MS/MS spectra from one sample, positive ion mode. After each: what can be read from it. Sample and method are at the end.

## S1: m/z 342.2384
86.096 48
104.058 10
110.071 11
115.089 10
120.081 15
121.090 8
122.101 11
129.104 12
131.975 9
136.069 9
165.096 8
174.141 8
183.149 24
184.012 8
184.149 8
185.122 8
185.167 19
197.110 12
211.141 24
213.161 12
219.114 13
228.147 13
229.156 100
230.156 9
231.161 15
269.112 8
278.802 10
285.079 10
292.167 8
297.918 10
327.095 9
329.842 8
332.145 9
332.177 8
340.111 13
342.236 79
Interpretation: Fragments with one fitting formula: 120.081 C8H10N+, 110.071 C5H8N3+, 86.096 C5H12N+. Possible markers: 120.081 (phenylalanine immonium), 86.096 (leucine or isoleucine immonium). Tentative formulas, best first: C17H32N3O4+ 0.18. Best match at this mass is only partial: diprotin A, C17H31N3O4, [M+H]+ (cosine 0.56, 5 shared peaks). RT = 4.3 min

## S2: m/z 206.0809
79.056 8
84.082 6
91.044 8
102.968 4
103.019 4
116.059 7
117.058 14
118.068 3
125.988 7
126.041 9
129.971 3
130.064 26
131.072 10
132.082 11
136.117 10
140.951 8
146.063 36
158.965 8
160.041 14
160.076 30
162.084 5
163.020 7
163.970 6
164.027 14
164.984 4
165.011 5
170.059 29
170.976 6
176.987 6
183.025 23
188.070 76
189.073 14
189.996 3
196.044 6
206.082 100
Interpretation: Ion formula C11H12NO3+; adduct and structure open. RT = 4.3 min

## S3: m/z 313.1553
85.029 4 C4H5O2+
86.096 9 C5H12N+
99.083 9
114.139 5
116.070 5 C5H10NO2+ (loss of C13H11NO)
120.080 100 C8H10N+ (loss of C10H11NO3)
121.083 8
127.112 5 C8H15O+ (loss of C10H6N2O2)
129.103 8 C6H13N2O+ (loss of C12H8O2)
132.106 8
136.079 4
144.105 4
147.114 4 C6H15N2O2+ (loss of C12H6O)
151.018 4
157.064 4
158.009 4
167.012 4
170.924 4
175.119 4
184.995 4
194.095 4
218.130 5
222.046 4
234.996 4
245.163 4
246.066 5
246.137 4
251.050 9
256.091 4
265.085 4
293.063 4
298.147 9
304.074 4
311.067 8
311.190 7
313.157 20 C18H21N2O3+ (precursor)
Interpretation: [M+H]+ of C18H20N2O3; a weak lead is Phe-Phe, NC(Cc1ccccc1)C(=O)NC(Cc1ccccc1)C(=O)O or something close to it. (p = 0.56). RT = 4.4 min.
Possible structures for C18H20N2O3 [M+H]+ (probability): 56% Phe-Phe, NC(Cc1ccccc1)C(=O)NC(Cc1ccccc1)C(=O)O; 44% none of these

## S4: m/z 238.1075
120.080 100 C8H10N+ (loss of C4H6O4)
121.082 4
132.998 3
148.076 4
166.086 9 C9H12NO2+ (loss of C3H4O2)
184.013 3
192.102 95 C11H14NO2+ (loss of CH2O2)
193.108 9
220.093 8
238.108 35 C12H16NO4+ (precursor)
Interpretation: C12H16NO4+; most likely C12H15NO4 as [M+H]+. No structure assigned. This scan alone may not settle the call. (p = 0.93). RT = 4.4 min.
Possible structures for C12H15NO4 [M+H]+ (probability): 25% N-lactoyl-phenylalanine, CC(O)C(=O)NC(Cc1ccccc1)C(=O)O; 75% none of these

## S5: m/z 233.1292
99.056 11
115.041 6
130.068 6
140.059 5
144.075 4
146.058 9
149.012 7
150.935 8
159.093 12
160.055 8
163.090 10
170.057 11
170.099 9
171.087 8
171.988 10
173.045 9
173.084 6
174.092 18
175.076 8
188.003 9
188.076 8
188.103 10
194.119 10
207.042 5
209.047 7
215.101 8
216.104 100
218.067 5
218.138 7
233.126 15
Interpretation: C13H17N2O2+; most likely C13H16N2O2 as [M+H]+. No structure assigned. RT = 4.4 min

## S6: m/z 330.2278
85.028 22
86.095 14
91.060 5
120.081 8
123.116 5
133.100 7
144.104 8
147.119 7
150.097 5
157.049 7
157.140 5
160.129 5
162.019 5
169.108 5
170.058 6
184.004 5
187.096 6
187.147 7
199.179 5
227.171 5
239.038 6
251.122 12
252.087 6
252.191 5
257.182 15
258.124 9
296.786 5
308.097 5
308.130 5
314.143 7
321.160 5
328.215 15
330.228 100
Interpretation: Best ion formula, uncertain: C17H32NO5+. RT = 4.4 min

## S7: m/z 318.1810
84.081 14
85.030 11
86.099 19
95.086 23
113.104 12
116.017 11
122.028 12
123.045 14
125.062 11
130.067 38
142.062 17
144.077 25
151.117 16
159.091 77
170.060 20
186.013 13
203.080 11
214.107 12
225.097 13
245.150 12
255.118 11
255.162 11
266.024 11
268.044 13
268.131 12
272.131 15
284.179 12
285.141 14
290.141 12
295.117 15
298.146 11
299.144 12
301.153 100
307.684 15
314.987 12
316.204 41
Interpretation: C17H24N3O3+; most likely C17H23N3O3 as [M+H]+. No structure assigned. RT = 4.5 min

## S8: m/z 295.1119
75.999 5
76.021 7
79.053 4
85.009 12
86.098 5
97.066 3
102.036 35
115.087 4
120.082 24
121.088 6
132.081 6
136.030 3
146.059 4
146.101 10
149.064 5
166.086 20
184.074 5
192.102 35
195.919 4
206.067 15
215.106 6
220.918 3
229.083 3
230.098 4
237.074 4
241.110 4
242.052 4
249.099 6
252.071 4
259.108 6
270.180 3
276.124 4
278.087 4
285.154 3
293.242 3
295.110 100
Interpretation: Best ion formula, uncertain: C14H19N2O3S+. This scan alone may not settle the call. RT = 4.6 min

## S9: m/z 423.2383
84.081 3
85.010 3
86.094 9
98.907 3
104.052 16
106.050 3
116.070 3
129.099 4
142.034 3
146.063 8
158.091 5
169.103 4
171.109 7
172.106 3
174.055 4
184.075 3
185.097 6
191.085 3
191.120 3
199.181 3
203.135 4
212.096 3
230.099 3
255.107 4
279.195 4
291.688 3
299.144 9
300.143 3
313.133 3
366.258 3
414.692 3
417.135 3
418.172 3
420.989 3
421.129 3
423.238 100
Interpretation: Fragments with one fitting formula: 116.070 C5H10NO2+, 106.050 C3H8NO3+, 84.081 C5H10N+. Possible markers: 84.081 (lysine or pipecolate immonium). No formula scored well. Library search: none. RT = 4.6 min

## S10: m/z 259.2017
86.096 19 C5H12N+ (loss of C8H15NO3)
129.103 4 C6H13N2O+ (loss of C7H14O2)
132.010 4
146.116 5
160.133 79 C8H18NO2+ (loss of C5H9NO)
161.135 10
185.163 6
213.159 6
259.202 100 C13H27N2O3+ (precursor)
Interpretation: C13H27N2O3+; most likely C13H26N2O3 as [M+H]+. No structure assigned. This scan alone may not settle the call. (p = 0.75). RT = 4.6 min

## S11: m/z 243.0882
88.039 1 C3H6NO2+ (loss of C9H5N3)
99.977 1
101.020 1
118.064 1
121.104 1
129.104 1
134.069 1
139.114 1
147.025 1
157.064 1
160.008 1
163.138 1
164.116 1
170.074 3
172.087 11 C10H10N3+ (loss of C2HNO2)
173.093 1
186.056 1 C11H8NO2+ (loss of CH3N3)
190.143 1
198.066 8 C11H8N3O+ (loss of CH3NO)
199.069 3
200.085 4
200.958 1
201.045 1
203.093 1
211.051 1
211.920 1
212.016 1
216.078 4 C11H10N3O2+ (loss of HCN)
216.110 1
221.079 1
222.086 1
227.060 1
231.081 1
235.020 1
235.163 1
243.088 100 C12H11N4O2+ (precursor)
Interpretation: [M+H]+ of C12H10N4O2; best candidate, uncertain: lumichrome, Cc1cc2nc3[nH]c(=O)[nH]c(=O)c3nc2cc1C. Class: Pteridines and derivatives. (p = 0.56). RT = 4.7 min.
Possible structures for C12H10N4O2 [M+H]+ (probability): 56% lumichrome, Cc1cc2nc3[nH]c(=O)[nH]c(=O)c3nc2cc1C; 10% 9,10-dimethylbenzo[g]pteridine-2,4-dione, Cc1cccc2nc3c(=O)[nH]c(=O)nc-3n(C)c12; 3% Cc1cccc(-n2cnc3c(=O)[nH]cnc32)c1O (in silico); 31% none of these

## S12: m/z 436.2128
84.044 5 C4H6NO+
84.081 7 C5H10N+
86.095 10
110.072 6 C5H8N3+
116.016 6 C4H6NOS+
120.084 5 C5H14NS+
129.102 14 C6H13N2O+
130.050 28 C5H8NO3+
143.086 11 C11H11+
145.064 8 C8H7N3+•
145.082 5
148.065 6
159.085 12
161.101 13
162.023 49 C5H8NO3S+
169.107 9
177.033 10
185.023 5
186.134 9
187.116 22 C10H19OS+
204.144 9
212.093 5 C10H14NO4+
239.151 7 C13H21NO3+•
243.104 7 C12H19O3S+ (loss of C6H15N3O4)
247.144 6
252.146 6 C13H20N2O3+•
272.134 12 C16H20N2S+•
280.262 5
289.156 10 C16H21N2O3+ (loss of C2H13NO4S)
290.144 27 C16H22N2OS+•
307.168 33 C13H27N2O4S+ (loss of C5H7NO3)
308.170 7
361.180 19 C16H29N2O5S+ (loss of C2H5NO2)
408.200 6
433.218 8
436.211 100 C18H34N3O7S+ (precursor)
Interpretation: Likely Glutamyl-S-(C8H17O)-cysteinylglycine, CCCCCCCC(O)SCC(NC(=O)CCC(N)C(=O)O)C(=O)NCC(=O)O or a close isomer (C18H33N3O7S, [M+H]+). (p = 0.74). RT = 4.7 min.
Possible structures for C18H33N3O7S [M+H]+ (probability): 12% Glutamyl-S-(C8H17O)-cysteinylglycine, CCCCCCCC(O)SCC(NC(=O)CCC(N)C(=O)O)C(=O)NCC(=O)O; 7% CCC(O)CCCCCSCC(NC(=O)CCC(N)C(=O)O)C(=O)NCC(=O)O (in silico); 6% NC(CCC(=O)NC(CSCCCCCCCCO)C(=O)NCC(=O)O)C(=O)O (in silico); 75% none of these

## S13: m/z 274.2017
85.029 27 C4H5O2+ (loss of C10H23NO2)
95.086 1
102.035 1
125.012 1
130.086 1
135.122 1
159.009 1
163.936 1
164.054 1
170.832 2
177.980 1
214.077 1
215.129 7 C11H19O4+ (loss of C3H9N)
229.048 2
233.067 1
238.054 1
239.066 1
244.140 1
251.082 1
251.111 1
252.104 1
253.077 2
255.109 1
260.115 1
274.201 100 C14H28NO4+ (precursor)
Interpretation: Best ion formula, uncertain: C14H28NO4+. (p = 0.80). RT = 4.7 min

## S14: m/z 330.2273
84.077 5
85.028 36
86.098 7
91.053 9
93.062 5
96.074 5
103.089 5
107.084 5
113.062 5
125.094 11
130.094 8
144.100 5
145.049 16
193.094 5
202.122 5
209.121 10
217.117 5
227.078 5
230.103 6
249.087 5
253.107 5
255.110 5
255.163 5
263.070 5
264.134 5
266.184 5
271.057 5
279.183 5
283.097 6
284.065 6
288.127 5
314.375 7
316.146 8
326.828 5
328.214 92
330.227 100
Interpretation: Best ion formula, uncertain: C17H32NO5+. RT = 4.8 min

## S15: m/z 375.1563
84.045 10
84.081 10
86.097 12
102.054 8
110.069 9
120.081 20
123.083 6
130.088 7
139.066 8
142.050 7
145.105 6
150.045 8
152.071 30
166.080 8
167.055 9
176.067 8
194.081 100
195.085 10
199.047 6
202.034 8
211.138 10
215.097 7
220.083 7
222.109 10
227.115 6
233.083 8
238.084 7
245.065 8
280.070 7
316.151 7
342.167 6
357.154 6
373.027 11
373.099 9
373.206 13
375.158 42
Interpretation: Fragments with one fitting formula: 152.071 C8H10NO2+, 142.050 C6H8NO3+, 120.081 C8H10N+, 102.054 C4H8NO2+, 84.081 C5H10N+, 84.045 C4H6NO+. Possible markers: 120.081 (phenylalanine immonium). No formula scored well. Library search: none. RT = 4.8 min

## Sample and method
Instrument: maXis
Study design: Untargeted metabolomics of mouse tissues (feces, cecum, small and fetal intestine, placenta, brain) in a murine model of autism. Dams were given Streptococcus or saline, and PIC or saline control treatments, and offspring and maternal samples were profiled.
Run type: pooled QC
Data set: CalTech murine model autism study
